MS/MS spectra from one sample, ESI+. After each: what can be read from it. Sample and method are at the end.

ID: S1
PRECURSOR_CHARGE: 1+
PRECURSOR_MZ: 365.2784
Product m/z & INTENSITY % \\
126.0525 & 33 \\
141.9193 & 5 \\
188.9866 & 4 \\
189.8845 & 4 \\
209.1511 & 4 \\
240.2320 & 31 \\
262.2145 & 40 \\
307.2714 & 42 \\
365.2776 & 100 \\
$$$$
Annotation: [M+Na]+ of C19H38N2O3; probably Lauramidopropyl betaine, CCCCCCCCCCCC(=O)NCCC[N+](C)(C)CC(=O)[O-] or a near isomer. Class: Carboxylic acids and derivatives. Estimated probability 0.70. Observed at 259 s.
Structure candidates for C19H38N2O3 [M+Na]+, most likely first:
Lauramidopropyl betaine, CCCCCCCCCCCC(=O)NCCC[N+](C)(C)CC(=O)[O-] (0.70)
other (0.30)
Fragment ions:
126.0525 C4H9NNaO2+
209.1511 C11H22NaO2+ loss of C8H16N2O
240.2320 C15H30NO+ loss of C4H8NNaO2
262.2145 C15H29NNaO+ loss of C4H9NO2
307.2714 C17H36N2NaO+ loss of C2H2O2
365.2776 C19H38N2NaO3+ (precursor)

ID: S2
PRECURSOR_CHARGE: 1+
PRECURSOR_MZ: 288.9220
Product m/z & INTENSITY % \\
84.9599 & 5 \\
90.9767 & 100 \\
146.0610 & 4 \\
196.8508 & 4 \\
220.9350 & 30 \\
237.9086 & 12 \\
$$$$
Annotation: Likely inorganic or metal-containing ion. Estimated probability 0.80. Observed at 268 s.

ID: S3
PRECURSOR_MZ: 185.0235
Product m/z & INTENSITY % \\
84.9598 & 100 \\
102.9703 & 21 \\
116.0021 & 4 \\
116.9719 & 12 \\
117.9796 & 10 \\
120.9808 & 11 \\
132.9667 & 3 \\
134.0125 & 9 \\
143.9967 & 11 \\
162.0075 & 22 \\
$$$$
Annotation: Reads as calcium adduct ion (CaC5H9N2O3+). Estimated probability 0.93. Observed at 269 s.

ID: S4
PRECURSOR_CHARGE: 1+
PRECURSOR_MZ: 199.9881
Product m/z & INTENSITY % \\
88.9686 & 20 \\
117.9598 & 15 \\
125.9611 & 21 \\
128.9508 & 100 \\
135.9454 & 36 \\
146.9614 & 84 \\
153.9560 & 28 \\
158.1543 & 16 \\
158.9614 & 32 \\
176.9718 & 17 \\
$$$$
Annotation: Likely inorganic or metal-containing ion. Estimated probability 0.80. Observed at 276 s.

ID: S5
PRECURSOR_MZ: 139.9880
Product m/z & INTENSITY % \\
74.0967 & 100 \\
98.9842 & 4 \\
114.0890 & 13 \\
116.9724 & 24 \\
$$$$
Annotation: Likely inorganic or metal-containing ion. This scan alone may not settle the call. Estimated probability 0.78. Observed at 281 s.

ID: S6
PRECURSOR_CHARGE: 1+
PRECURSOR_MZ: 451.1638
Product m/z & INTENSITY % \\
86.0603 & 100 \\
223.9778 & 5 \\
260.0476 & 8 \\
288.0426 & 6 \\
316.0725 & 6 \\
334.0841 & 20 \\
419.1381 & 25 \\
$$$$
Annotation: Ion C22H28ClN2O6+, likely [M+H]+ of C22H27ClN2O6; structure open. Estimated probability 0.99. Observed at 285 s.
Structure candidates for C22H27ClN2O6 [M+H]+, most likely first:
CCOC(=O)C1=C(COCCNC(C)=O)N=C(C)C(C(=O)OC)C1c1ccccc1Cl (in silico) (0.22)
other (0.78)
Fragment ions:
86.0603 C4H8NO+
260.0476 C14H11ClNO2+ loss of C8H17NO4
288.0426 C15H11ClNO3+ loss of C7H17NO3
316.0725 C17H15ClNO3+ loss of C5H13NO3
334.0841 C17H17ClNO4+ loss of C5H11NO2
419.1381 C21H24ClN2O5+ loss of CH4O

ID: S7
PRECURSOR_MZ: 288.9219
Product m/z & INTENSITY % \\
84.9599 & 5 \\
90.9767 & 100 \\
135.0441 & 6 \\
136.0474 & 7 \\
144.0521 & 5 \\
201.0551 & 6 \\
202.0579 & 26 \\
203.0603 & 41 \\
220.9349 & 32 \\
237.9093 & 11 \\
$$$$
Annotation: Likely inorganic or metal-containing ion. This scan alone may not settle the call. Estimated probability 0.78. Observed at 297 s.

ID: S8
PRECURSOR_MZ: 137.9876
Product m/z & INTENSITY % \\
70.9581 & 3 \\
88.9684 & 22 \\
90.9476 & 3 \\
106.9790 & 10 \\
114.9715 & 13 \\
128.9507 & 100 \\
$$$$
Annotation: Likely inorganic or metal-containing ion. Estimated probability 0.80. Observed at 299 s.

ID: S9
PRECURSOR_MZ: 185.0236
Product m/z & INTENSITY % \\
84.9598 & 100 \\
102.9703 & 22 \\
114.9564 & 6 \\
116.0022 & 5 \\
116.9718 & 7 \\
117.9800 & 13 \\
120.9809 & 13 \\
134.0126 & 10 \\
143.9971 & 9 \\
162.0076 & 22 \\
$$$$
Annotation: Reads as calcium adduct ion (CaC5H9N2O3+). Estimated probability 0.93. Observed at 301 s.

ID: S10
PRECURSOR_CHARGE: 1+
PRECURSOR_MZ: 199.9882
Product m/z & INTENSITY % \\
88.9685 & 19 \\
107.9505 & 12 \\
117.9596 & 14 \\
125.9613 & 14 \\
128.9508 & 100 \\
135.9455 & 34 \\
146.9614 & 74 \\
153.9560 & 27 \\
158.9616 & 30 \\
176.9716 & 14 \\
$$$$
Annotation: Likely inorganic or metal-containing ion. Estimated probability 0.80. Observed at 306 s.

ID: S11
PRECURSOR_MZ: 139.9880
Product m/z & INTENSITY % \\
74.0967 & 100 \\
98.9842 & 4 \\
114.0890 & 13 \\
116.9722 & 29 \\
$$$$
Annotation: Likely inorganic or metal-containing ion. This scan alone may not settle the call. Estimated probability 0.78. Observed at 310 s.

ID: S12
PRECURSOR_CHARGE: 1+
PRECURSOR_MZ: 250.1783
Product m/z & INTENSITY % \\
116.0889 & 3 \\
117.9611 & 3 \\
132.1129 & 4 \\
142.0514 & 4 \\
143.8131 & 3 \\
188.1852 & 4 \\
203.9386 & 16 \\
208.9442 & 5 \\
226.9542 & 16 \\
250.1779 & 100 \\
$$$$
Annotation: Likely inorganic or metal-containing ion. This scan alone may not settle the call. Estimated probability 0.78. Observed at 312 s.

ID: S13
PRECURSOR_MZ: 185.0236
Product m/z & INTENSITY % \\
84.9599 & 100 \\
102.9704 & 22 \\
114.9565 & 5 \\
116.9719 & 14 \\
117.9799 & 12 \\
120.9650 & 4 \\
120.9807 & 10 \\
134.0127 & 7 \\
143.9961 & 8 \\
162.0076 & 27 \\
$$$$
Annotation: Reads as calcium adduct ion (CaC5H9N2O3+). Estimated probability 0.93. Observed at 322 s.

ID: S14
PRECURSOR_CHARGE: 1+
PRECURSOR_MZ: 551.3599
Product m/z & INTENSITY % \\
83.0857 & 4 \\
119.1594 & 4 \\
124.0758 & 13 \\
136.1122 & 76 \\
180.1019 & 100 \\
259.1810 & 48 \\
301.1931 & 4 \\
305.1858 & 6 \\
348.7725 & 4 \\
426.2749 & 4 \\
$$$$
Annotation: Low-mass fragments fit 136.1122 C9H14N+, 124.0758 C7H10NO+. Formula: undetermined. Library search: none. Observed at 333 s.

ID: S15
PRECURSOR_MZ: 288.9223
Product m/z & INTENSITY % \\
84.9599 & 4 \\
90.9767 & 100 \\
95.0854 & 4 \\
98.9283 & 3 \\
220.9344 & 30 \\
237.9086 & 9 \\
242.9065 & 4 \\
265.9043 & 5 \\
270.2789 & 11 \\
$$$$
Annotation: Likely inorganic or metal-containing ion. Estimated probability 0.80. Observed at 339 s.

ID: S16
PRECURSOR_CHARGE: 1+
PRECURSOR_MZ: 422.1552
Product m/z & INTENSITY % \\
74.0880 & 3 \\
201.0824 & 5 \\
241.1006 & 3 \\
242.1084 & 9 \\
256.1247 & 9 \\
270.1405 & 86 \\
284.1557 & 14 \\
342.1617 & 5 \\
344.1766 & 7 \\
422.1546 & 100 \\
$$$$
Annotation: Tentatively CC(C)c1nc(N(C)S(C)(=O)=O)nc(-c2ccc(F)cc2)c1C=CC1OCCO1 or a related isomer (C20H24FN3O4S, [M+H]+). Estimated probability 0.52. Observed at 340 s.
Fragment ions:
201.0824 C12H10FN2+
242.1084 C14H13FN3+ loss of C6H12O4S
256.1247 C15H15FN3+ loss of C5H10O4S
270.1405 C16H17FN3+ loss of C4H8O4S
284.1557 C17H19FN3+ loss of C3H6O4S
342.1617 C19H21FN3O2+ loss of CH4O2S
344.1766 C19H23FN3O2+ loss of CH2O2S
422.1546 C20H25FN3O4S+ (precursor)

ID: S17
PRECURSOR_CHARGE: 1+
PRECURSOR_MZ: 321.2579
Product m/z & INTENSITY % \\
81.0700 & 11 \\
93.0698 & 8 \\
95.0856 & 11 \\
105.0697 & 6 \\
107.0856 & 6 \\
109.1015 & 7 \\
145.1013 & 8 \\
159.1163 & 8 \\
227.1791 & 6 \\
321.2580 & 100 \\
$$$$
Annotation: Ion formula probably C24H33+. Estimated probability 0.78. Observed at 346 s.
Structure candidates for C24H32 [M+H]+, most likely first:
C=C1C=CC2(C)C(=C1)CCC1C2=CCC2(C)C(C(=C)CC)CCC12 (0.13)
C=C1C=C2CCC3C(CCC4(CC)C(C#CC)=CCC34)C2(C)CC1 (0.04)
other (0.83)
Fragment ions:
81.0700 C6H9+
93.0698 C7H9+
95.0856 C7H11+
105.0697 C8H9+
107.0856 C8H11+
109.1015 C8H13+
145.1013 C11H13+ loss of C13H20
159.1163 C12H15+ loss of C12H18
227.1791 C17H23+ loss of C7H10
321.2580 C24H33+ (precursor)

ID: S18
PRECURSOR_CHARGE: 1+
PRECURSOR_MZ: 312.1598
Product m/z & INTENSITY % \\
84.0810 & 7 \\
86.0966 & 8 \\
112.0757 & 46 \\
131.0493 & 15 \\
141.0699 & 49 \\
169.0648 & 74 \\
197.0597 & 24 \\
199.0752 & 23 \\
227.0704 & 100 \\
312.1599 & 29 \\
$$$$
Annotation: Tentatively Piperettine, O=C(C=CC=CC=Cc1ccc2c(c1)OCO2)N1CCCCC1 or a related isomer (C19H21NO3, [M+H]+). Class: Benzodioxoles. Estimated probability 0.53. Observed at 347 s.
Structure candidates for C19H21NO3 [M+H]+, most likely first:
Piperettine, O=C(C=CC=CC=Cc1ccc2c(c1)OCO2)N1CCCCC1 (0.41)
other (0.59)
Fragment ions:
84.0810 C5H10N+
86.0966 C5H12N+
112.0757 C6H10NO+
131.0493 C9H7O+ loss of C10H15NO2
141.0699 C11H9+ loss of C8H13NO3
169.0648 C12H9O+ loss of C7H13NO2
197.0597 C13H9O2+ loss of C6H13NO
199.0752 C13H11O2+ loss of C6H11NO
227.0704 C14H11O3+ loss of C5H11N
312.1599 C19H22NO3+ (precursor)

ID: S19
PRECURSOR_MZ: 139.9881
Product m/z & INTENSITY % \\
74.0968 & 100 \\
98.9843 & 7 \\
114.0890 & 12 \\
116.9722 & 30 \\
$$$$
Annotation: Likely inorganic or metal-containing ion. This scan alone may not settle the call. Estimated probability 0.78. Observed at 352 s.

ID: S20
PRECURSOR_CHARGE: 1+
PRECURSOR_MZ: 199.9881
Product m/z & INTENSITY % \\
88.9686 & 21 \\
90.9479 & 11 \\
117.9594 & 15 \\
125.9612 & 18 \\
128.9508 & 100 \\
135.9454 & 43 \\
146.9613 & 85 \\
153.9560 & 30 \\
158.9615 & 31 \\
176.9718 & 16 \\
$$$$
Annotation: Likely inorganic or metal-containing ion. Estimated probability 0.80. Observed at 365 s.

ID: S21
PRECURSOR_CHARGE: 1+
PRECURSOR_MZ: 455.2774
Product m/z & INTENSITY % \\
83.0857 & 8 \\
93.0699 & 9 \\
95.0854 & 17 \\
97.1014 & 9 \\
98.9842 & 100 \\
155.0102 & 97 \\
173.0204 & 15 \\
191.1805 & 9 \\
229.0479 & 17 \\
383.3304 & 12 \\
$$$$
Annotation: A weak lead: LPG O-15:1, C21H43O8P, [M+H]+. Estimated probability 0.66. Observed at 379 s.
Fragment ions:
83.0857 C6H11+
93.0699 C7H9+
95.0854 C7H11+
97.1014 C7H13+
98.9842 H4O4P+
155.0102 C3H8O5P+
173.0204 C3H10O6P+
191.1805 C14H23+
229.0479 C6H14O7P+

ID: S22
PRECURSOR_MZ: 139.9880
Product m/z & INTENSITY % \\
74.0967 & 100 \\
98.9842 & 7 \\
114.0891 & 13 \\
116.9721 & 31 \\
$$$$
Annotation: Likely inorganic or metal-containing ion. This scan alone may not settle the call. Estimated probability 0.78. Observed at 381 s.

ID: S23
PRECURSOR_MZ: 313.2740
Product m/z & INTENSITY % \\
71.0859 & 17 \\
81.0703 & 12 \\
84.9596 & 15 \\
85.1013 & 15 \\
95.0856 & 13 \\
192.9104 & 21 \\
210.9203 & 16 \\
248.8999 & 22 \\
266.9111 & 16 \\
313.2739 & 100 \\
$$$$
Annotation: Ion formula C19H37O3+; adduct and structure open. This scan alone may not settle the call. Observed at 397 s.

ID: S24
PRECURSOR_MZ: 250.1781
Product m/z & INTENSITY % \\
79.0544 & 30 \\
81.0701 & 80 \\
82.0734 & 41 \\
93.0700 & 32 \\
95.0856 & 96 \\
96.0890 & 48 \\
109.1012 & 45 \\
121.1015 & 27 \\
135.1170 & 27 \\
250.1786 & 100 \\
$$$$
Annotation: Likely inorganic or metal-containing ion. This scan alone may not settle the call. Estimated probability 0.78. Observed at 398 s.

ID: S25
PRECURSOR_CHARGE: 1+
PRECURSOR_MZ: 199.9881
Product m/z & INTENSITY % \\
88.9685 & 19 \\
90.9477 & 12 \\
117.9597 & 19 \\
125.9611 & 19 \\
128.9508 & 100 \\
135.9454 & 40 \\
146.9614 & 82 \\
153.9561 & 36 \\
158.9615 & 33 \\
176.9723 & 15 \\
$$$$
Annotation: Likely inorganic or metal-containing ion. Estimated probability 0.80. Observed at 402 s.

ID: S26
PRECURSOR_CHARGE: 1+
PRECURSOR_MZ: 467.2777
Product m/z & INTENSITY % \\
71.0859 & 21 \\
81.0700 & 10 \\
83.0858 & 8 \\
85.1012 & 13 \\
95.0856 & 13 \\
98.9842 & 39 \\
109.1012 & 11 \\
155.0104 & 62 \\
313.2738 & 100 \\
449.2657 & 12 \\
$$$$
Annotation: Ion formula probably C22H44O8P+. Estimated probability 0.68. Observed at 407 s.
Fragment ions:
71.0859 C5H11+
81.0700 C6H9+
83.0858 C6H11+
85.1012 C6H13+
95.0856 C7H11+
98.9842 H4O4P+
109.1012 C8H13+
155.0104 C3H8O5P+
313.2738 C19H37O3+ loss of C3H7O5P
449.2657 C22H42O7P+ loss of H2O

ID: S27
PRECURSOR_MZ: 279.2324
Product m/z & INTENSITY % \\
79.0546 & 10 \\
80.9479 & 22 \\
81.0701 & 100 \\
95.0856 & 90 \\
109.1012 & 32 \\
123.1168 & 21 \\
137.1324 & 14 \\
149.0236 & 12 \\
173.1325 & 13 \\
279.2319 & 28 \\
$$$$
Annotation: Likely the lipid FA 18:3 (C18H30O2, [M+H]+). Estimated probability 0.82. Observed at 408 s.
Fragment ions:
79.0546 C6H7+
81.0701 C6H9+ loss of C12H22O2
95.0856 C7H11+ loss of C11H20O2
109.1012 C8H13+ loss of C10H18O2
123.1168 C9H15+ loss of C9H16O2
137.1324 C10H17+ loss of C8H14O2
279.2319 C18H31O2+ (precursor)

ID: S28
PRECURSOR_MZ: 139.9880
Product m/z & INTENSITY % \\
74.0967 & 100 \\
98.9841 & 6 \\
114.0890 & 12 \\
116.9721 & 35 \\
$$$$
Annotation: Likely inorganic or metal-containing ion. This scan alone may not settle the call. Estimated probability 0.78. Observed at 410 s.

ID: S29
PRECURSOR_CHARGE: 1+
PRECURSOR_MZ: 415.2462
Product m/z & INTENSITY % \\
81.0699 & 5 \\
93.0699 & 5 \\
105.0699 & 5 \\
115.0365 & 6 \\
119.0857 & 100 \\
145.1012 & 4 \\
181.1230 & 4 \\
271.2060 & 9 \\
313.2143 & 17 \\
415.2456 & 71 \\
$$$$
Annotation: Ion C23H36NaO5+, likely [M+Na]+ of C23H36O5; structure open. This scan alone may not settle the call. Estimated probability 0.82. Observed at 417 s.
Fragment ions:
81.0699 C6H9+
93.0699 C7H9+
105.0699 C8H9+
115.0365 C3H8NaO3+
119.0857 C9H11+
181.1230 C11H17O2+
271.2060 C19H27O+ loss of C4H9NaO4
313.2143 C19H30NaO2+ loss of C4H6O3
415.2456 C23H36NaO5+ (precursor)

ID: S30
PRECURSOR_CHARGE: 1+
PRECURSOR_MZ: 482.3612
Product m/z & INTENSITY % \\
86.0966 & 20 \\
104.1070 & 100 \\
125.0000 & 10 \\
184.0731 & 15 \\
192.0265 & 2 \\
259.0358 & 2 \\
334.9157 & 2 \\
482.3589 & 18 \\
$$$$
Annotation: Likely the lipid LPC O-16:0 (C24H52NO6P, [M+H]+). Estimated probability 0.84. Observed at 423 s.
Fragment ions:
86.0966 C5H12N+
104.1070 C5H14NO+
125.0000 C2H6O4P+
184.0731 C5H15NO4P+
482.3589 C24H53NO6P+ (precursor)

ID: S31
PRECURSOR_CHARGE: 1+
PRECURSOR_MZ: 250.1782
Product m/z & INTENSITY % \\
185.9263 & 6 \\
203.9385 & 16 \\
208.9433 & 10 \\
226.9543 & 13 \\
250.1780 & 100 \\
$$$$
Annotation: Likely inorganic or metal-containing ion. Estimated probability 0.80. Observed at 427 s.

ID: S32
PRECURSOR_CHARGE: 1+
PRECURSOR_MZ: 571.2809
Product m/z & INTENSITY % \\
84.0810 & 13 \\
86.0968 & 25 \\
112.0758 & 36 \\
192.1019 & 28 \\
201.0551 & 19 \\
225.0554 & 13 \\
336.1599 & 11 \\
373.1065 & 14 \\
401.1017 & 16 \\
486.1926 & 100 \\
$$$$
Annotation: Tentatively O=C(C=CC1C(C(=O)N2CCCCC2)C(C=Cc2ccc3c(c2)OCO3)C1c1ccc2c(c1)OCO2)N1CCCCC1 or a related isomer (C34H38N2O6, [M+H]+). Class: Benzodioxoles. Estimated probability 0.52. Observed at 429 s.
Structure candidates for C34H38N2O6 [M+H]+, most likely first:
O=C(C1C=CC(c2ccc3c(c2)OCO3)C(C=Cc2ccc3c(c2)OCO3)C1C(=O)N1CCCCC1)N1CCCCC1 (0.14)
O=C(C1C=CC(c2ccc3c(c2)OCO3)C(C(=O)N2CCCCC2)C1C=Cc1ccc2c(c1)OCO2)N1CCCCC1 (0.05)
O=C(C=CC1C(C(=O)N2CCCCC2)C(C=Cc2ccc3c(c2)OCO3)C1c1ccc2c(c1)OCO2)N1CCCCC1 (0.03)
O=C(C=CC1C(C(=O)N2CCCCC2)C=CC(c2ccc3c(c2)OCO3)C1c1ccc2c(c1)OCO2)N1CCCCC1 (0.03)
other (0.75)
Fragment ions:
84.0810 C5H10N+
86.0968 C5H12N+
112.0758 C6H10NO+
192.1019 C11H14NO2+
201.0551 C12H9O3+
225.0554 C14H9O3+
336.1599 C21H22NO3+
373.1065 C23H17O5+ loss of C11H22N2O
401.1017 C24H17O6+ loss of C10H22N2
486.1926 C29H28NO6+ loss of C5H11N

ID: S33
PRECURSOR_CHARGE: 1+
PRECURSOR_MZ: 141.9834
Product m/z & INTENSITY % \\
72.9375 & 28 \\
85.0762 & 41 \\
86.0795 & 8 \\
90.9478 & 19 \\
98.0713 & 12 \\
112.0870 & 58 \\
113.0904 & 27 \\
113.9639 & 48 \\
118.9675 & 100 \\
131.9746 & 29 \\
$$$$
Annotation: Likely inorganic or metal-containing ion. Estimated probability 0.80. Observed at 432 s.

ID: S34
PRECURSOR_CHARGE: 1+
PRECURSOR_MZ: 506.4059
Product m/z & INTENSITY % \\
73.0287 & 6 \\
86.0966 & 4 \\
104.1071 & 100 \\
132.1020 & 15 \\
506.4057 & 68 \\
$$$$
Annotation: Low-mass fragments fit 132.1020 C6H14NO2+, 104.1071 C5H14NO+, 73.0287 C3H5O2+. Ranked ion formulas (unconfirmed): C27H56NO7+ 0.90. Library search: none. Observed at 437 s.

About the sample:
Listed for the study as a whole: Homo sapiens, Solanum lycopersicum
MS platform: Q Exactive
Group: mixture percent fecal 1_fecal 2_tomato_serum: 50_50_0_0
Extract: 70/30 methanol/water, SPE
Material: mixture of extracts
Method: C18 chromatography, positive mode, Q Exactive
Data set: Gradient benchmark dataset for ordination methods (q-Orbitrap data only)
